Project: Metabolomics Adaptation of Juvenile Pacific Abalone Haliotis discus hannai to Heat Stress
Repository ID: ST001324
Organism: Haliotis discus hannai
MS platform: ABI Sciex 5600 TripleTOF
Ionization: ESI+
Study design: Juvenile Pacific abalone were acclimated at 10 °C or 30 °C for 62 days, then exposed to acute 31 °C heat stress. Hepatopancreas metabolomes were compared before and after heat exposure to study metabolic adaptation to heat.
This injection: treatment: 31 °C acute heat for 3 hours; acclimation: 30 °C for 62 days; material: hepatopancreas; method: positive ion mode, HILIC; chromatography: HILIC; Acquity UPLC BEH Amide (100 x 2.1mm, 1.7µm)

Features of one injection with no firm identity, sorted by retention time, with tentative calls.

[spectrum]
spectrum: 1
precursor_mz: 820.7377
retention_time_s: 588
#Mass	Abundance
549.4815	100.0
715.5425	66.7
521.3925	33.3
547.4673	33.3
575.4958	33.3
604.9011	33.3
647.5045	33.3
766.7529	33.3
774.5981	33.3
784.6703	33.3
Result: Tentative composition C51H98NO6+. Much of the strong signal is not assigned to this ion.

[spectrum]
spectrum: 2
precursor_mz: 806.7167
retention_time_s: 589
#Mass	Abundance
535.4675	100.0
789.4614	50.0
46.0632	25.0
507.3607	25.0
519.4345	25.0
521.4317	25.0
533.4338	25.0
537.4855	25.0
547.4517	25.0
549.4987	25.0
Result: Tentative composition C50H94NO6+. The selected precursor is its M+2 isotope peak.

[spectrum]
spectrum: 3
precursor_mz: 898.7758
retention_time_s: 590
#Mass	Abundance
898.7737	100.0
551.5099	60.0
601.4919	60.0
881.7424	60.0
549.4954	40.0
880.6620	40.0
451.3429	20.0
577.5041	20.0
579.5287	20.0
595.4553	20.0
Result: Tentative composition C57H102NO6+. The selected precursor is its M+2 isotope peak.

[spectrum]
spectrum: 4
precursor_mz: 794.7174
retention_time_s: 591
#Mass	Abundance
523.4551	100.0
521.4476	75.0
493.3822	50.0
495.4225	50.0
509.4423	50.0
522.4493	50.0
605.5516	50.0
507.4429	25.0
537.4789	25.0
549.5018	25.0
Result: Tentative composition C49H96NO6+. A better scan would help confirm this.

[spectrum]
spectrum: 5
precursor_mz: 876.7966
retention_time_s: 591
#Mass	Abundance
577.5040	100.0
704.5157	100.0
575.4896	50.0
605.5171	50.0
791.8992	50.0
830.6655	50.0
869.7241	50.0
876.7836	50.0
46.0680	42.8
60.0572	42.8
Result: Tentative composition C55H106NO6+. Much of the strong signal is not assigned to this ion.

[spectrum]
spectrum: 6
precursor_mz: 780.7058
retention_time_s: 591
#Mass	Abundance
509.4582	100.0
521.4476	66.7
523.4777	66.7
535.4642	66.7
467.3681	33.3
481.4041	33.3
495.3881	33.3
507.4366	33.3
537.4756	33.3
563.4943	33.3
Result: Tentative composition C48H94NO6+.

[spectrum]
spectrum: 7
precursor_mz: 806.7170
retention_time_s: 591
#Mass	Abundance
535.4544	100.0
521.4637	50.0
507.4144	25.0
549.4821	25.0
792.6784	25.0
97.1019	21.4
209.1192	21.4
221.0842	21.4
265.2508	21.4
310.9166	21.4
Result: Composition C50H96NO6+; not identified further. A better scan would help confirm this.

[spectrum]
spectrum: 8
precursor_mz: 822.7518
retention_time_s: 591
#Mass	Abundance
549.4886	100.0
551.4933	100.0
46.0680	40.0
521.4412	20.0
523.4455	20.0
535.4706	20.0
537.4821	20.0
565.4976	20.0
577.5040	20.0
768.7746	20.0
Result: Tentative composition C51H100NO6+.

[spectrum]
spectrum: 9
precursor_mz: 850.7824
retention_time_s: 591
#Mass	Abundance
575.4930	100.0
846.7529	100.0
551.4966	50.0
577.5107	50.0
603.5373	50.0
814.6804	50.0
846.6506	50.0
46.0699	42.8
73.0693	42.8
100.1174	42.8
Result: Tentative composition C53H104NO6+. A better scan would help confirm this. Much of the strong signal is not assigned to this ion.

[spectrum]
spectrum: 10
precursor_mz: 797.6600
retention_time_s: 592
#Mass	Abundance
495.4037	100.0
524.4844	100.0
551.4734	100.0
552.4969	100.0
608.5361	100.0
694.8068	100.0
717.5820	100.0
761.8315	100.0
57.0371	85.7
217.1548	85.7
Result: Tentative composition C49H90NaO6+. This ion alone may not settle the call.

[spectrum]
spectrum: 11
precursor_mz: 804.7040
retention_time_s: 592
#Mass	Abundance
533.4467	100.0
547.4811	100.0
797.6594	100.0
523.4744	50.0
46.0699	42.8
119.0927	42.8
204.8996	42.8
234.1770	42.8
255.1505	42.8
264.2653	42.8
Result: Tentative composition C50H94NO6+. Much of the strong signal is not assigned to this ion.

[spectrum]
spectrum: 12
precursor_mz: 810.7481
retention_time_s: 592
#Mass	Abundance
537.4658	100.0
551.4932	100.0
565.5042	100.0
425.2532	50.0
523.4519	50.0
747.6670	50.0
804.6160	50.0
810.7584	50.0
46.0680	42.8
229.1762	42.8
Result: Tentative composition C50H100NO6+. A better scan would help confirm this. Much of the strong signal is not assigned to this ion.

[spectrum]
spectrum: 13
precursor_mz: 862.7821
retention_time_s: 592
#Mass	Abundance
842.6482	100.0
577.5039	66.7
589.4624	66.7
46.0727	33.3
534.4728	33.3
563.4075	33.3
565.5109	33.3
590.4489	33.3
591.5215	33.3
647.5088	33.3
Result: Tentative composition C54H104NO6+. A better scan would help confirm this. Much of the strong signal is not assigned to this ion.

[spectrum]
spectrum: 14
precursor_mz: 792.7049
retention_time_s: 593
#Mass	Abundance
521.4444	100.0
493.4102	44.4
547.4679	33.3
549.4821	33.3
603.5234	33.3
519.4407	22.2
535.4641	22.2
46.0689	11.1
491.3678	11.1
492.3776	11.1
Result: Tentative composition C49H94NO6+. Likely class: Glycerolipids. Estimated probability 0.75.

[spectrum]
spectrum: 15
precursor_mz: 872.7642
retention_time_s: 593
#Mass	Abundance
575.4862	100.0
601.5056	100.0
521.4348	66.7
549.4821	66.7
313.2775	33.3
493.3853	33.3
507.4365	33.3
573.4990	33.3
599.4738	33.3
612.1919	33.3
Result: Tentative composition C55H102NO6+.

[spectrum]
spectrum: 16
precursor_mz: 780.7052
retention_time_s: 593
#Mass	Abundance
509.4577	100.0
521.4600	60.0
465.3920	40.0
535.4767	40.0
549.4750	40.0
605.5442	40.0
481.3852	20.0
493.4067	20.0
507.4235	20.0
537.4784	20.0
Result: Tentative composition C48H94NO6+. Likely class: Glycerolipids. Estimated probability 0.75.

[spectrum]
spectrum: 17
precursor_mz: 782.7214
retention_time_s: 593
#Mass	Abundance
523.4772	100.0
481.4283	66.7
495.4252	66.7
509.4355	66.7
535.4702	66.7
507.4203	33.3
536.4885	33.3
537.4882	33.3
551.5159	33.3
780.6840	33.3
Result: Tentative composition C48H96NO6+. Much of the strong signal is not assigned to this ion.

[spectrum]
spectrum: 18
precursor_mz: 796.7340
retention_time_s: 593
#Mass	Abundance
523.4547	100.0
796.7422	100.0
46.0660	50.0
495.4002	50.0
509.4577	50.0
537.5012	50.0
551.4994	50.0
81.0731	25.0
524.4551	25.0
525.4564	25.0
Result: Tentative composition C49H98NO6+.

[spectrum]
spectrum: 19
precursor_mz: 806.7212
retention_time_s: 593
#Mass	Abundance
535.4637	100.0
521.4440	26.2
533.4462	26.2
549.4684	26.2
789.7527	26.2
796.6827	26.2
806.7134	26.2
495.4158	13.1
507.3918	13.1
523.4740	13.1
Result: Tentative composition C50H96NO6+. Estimated probability 0.75.

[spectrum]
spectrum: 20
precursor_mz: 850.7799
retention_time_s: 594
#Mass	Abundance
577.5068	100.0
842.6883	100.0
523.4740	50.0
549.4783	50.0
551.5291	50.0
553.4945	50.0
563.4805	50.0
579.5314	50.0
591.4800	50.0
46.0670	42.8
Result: Tentative composition C53H104NO6+. A better scan would help confirm this.

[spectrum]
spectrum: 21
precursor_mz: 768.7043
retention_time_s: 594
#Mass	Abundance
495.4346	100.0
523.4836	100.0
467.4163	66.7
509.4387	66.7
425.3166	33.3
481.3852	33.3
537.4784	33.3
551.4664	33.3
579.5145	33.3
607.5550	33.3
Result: Tentative composition C47H94NO6+. Much of the strong signal is not assigned to this ion.

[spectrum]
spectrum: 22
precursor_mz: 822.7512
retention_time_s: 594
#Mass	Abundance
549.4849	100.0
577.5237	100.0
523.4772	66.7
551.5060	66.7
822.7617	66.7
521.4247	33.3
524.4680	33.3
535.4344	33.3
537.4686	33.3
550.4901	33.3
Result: Tentative composition C51H100NO6+.

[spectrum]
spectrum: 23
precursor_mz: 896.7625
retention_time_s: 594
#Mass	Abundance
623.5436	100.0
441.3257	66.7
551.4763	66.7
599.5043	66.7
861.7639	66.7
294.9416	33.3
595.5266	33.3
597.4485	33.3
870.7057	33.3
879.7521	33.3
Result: Tentative composition C57H102NO6+. Likely class: Glycerolipids. Estimated probability 0.89.

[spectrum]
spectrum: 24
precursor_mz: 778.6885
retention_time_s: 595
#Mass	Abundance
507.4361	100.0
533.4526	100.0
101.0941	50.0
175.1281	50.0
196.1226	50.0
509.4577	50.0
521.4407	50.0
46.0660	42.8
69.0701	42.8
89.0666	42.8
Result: Tentative composition C48H92NO6+. Much of the strong signal is not assigned to this ion.

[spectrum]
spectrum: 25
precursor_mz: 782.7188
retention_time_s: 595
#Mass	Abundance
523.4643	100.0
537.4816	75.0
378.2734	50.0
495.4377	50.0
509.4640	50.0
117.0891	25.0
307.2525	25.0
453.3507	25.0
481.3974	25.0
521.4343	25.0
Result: Tentative composition C48H96NO6+. Much of the strong signal is not assigned to this ion.

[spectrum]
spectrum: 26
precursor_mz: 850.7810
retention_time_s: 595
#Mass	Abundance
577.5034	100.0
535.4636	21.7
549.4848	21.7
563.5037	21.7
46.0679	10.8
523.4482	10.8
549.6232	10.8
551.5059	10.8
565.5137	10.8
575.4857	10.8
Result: Tentative composition C53H104NO6+.

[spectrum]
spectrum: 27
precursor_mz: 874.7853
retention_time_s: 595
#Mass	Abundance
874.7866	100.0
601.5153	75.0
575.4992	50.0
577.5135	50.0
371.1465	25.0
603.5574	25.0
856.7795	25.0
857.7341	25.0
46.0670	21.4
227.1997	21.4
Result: Tentative composition C55H104NO6+.

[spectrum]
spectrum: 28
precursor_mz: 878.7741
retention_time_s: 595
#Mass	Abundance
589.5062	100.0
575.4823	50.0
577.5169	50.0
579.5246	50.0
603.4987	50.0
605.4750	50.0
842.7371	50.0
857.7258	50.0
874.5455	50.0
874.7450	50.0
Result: Tentative composition C54H104NO7+. This ion alone may not settle the call. Much of the strong signal is not assigned to this ion.

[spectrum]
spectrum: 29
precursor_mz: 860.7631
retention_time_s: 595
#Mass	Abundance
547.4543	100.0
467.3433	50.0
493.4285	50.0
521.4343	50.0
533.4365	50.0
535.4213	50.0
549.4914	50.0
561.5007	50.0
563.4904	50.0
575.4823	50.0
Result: Tentative composition C54H102NO6+.

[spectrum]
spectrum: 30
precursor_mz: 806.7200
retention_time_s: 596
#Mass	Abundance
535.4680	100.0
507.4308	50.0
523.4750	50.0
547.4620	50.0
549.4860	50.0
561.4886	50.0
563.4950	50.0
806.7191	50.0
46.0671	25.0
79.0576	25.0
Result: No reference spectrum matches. Formula: undetermined. Fragments with one fitting formula: 46.0671 C2H8N+.
